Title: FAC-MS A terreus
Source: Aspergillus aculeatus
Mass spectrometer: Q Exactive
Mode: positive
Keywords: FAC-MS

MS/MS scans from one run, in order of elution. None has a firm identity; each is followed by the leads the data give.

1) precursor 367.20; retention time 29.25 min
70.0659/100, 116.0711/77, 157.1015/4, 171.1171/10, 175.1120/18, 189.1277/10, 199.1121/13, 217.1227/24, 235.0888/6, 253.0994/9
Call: By mass alone: 171.1171 C13H15+, 116.0711 C5H10NO2+, 70.0659 C4H8N+. Possible markers: 70.0659 (proline immonium).

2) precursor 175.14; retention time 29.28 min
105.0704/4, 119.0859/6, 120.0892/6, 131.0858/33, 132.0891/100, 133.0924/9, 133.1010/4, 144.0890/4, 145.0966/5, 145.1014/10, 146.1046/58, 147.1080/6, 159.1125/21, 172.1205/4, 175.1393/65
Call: No annotation.

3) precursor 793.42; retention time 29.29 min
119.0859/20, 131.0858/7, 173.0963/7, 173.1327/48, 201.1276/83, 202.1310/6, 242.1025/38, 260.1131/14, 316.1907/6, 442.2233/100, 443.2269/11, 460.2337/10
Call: By mass alone: 131.0858 C10H11+, 119.0859 C9H11+.

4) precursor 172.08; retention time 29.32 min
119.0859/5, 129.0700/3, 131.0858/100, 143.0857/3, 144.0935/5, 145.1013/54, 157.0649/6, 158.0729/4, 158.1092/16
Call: No annotation.

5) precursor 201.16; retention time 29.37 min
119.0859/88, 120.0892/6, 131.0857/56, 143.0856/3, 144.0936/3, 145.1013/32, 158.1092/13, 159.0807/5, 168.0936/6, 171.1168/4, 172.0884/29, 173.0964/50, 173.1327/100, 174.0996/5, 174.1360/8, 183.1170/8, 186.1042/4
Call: Unknown.

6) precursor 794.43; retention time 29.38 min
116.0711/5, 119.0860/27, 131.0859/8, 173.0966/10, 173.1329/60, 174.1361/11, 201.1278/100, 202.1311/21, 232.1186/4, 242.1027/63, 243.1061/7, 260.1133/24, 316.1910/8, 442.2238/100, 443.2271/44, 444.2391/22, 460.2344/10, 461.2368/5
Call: By mass alone: 131.0859 C10H11+, 119.0860 C9H11+, 116.0711 C5H10NO2+.

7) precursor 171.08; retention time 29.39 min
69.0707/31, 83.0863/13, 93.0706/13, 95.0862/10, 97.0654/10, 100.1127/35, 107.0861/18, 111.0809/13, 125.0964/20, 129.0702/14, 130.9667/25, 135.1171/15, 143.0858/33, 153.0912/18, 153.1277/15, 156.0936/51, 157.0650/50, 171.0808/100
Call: By mass alone: 143.0858 C11H11+, 129.0702 C10H9+, 107.0861 C8H11+, 97.0654 C6H9O+, 95.0862 C7H11+, 93.0706 C7H9+, 83.0863 C6H11+, 69.0707 C5H9+.

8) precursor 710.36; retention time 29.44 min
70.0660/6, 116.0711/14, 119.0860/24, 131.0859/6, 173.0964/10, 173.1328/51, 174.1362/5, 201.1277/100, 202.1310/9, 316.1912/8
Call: By mass alone: 131.0859 C10H11+, 119.0860 C9H11+, 116.0711 C5H10NO2+, 70.0660 C4H8N+.

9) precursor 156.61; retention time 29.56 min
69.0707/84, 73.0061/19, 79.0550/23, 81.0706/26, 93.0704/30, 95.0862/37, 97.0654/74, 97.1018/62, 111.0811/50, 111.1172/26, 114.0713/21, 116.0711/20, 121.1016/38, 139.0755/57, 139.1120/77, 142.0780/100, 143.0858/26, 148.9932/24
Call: Unassigned.

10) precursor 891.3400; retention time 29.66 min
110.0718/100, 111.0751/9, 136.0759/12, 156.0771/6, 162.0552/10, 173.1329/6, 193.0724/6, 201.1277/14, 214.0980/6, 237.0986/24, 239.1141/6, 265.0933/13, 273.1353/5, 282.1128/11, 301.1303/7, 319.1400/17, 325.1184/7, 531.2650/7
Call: By mass alone: 156.0771 C6H10N3O2+, 110.0718 C5H8N3+. Possible markers: 110.0718 (histidine immonium).

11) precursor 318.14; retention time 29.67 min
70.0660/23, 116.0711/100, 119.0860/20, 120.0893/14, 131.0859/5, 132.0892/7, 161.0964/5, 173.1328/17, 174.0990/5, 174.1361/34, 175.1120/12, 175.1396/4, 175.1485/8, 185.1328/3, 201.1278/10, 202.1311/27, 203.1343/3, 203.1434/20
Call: By mass alone: 116.0711 C5H10NO2+, 70.0660 C4H8N+. Possible markers: 70.0660 (proline immonium).

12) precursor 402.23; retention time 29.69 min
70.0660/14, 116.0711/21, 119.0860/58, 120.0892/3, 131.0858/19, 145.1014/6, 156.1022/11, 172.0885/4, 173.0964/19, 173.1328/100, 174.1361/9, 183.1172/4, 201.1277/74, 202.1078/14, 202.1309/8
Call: By mass alone: 145.1014 C11H13+, 131.0858 C10H11+, 119.0860 C9H11+, 116.0711 C5H10NO2+, 70.0660 C4H8N+.

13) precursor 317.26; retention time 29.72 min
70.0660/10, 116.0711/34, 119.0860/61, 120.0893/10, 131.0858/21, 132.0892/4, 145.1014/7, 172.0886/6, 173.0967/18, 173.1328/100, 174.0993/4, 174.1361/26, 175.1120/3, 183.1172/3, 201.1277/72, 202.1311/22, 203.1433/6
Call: By mass alone: 145.1014 C11H13+, 131.0858 C10H11+, 119.0860 C9H11+, 116.0711 C5H10NO2+, 70.0660 C4H8N+.

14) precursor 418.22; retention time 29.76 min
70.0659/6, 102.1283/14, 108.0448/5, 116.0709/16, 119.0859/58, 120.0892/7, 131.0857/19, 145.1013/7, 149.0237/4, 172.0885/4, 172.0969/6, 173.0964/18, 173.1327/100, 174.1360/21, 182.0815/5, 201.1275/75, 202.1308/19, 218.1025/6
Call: By mass alone: 145.1013 C11H13+, 131.0857 C10H11+, 119.0859 C9H11+, 116.0709 C5H10NO2+, 102.1283 C6H16N+, 70.0659 C4H8N+.

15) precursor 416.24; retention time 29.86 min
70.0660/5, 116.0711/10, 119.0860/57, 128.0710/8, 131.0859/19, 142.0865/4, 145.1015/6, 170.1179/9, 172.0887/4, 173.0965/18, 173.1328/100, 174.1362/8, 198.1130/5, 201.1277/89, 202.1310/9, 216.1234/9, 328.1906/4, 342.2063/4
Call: By mass alone: 145.1015 C11H13+, 131.0859 C10H11+, 128.0710 C6H10NO2+, 119.0860 C9H11+, 116.0711 C5H10NO2+.

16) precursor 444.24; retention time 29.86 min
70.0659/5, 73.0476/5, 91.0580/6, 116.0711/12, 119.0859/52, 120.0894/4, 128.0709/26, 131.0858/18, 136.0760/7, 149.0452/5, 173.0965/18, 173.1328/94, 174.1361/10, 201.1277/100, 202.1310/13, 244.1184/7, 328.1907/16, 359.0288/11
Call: By mass alone: 131.0858 C10H11+, 119.0859 C9H11+, 116.0711 C5H10NO2+, 70.0659 C4H8N+.

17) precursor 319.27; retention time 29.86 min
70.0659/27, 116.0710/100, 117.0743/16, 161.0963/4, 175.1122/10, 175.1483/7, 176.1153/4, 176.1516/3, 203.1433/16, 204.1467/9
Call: By mass alone: 116.0710 C5H10NO2+, 70.0659 C4H8N+. Possible markers: 70.0659 (proline immonium).

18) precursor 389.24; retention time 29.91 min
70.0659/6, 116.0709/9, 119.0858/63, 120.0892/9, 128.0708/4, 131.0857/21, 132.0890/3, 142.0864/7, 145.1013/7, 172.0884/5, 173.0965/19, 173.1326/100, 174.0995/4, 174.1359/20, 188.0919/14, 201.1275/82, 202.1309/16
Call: By mass alone: 145.1013 C11H13+, 131.0857 C10H11+, 119.0858 C9H11+, 116.0709 C5H10NO2+, 70.0659 C4H8N+.

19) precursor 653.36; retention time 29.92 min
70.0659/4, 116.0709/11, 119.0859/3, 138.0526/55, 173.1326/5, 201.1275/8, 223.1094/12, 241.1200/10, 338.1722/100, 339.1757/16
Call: By mass alone: 116.0709 C5H10NO2+.

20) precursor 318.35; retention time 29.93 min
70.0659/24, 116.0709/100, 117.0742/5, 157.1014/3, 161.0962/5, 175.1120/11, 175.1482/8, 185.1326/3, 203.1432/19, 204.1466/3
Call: By mass alone: 116.0709 C5H10NO2+, 70.0659 C4H8N+. Possible markers: 70.0659 (proline immonium).

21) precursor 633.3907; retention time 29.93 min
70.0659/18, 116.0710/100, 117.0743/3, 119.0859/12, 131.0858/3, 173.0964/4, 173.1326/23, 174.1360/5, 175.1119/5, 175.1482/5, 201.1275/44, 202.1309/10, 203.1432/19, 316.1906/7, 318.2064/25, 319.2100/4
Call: By mass alone: 119.0859 C9H11+, 116.0710 C5H10NO2+, 70.0659 C4H8N+. Possible markers: 70.0659 (proline immonium).

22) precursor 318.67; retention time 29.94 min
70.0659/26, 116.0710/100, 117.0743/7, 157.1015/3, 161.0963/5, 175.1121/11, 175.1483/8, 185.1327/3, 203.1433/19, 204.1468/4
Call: By mass alone: 116.0710 C5H10NO2+, 70.0659 C4H8N+. Possible markers: 70.0659 (proline immonium).

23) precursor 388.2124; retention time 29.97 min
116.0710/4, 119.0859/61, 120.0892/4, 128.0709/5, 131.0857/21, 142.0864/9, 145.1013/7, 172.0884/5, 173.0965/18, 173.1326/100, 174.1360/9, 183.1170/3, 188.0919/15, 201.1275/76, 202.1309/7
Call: By mass alone: 145.1013 C11H13+, 131.0857 C10H11+, 119.0859 C9H11+.

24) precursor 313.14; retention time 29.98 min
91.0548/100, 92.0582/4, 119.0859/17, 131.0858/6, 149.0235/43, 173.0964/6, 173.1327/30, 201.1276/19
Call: By mass alone: 131.0858 C10H11+, 119.0859 C9H11+, 91.0548 C7H7+. Possible markers: 91.0548 (benzyl or tropylium).

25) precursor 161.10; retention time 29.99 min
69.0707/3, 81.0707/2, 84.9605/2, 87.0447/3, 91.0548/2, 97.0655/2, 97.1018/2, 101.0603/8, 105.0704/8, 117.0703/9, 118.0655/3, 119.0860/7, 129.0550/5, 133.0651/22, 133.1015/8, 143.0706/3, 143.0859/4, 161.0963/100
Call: By mass alone: 97.1018 C7H13+, 69.0707 C5H9+.
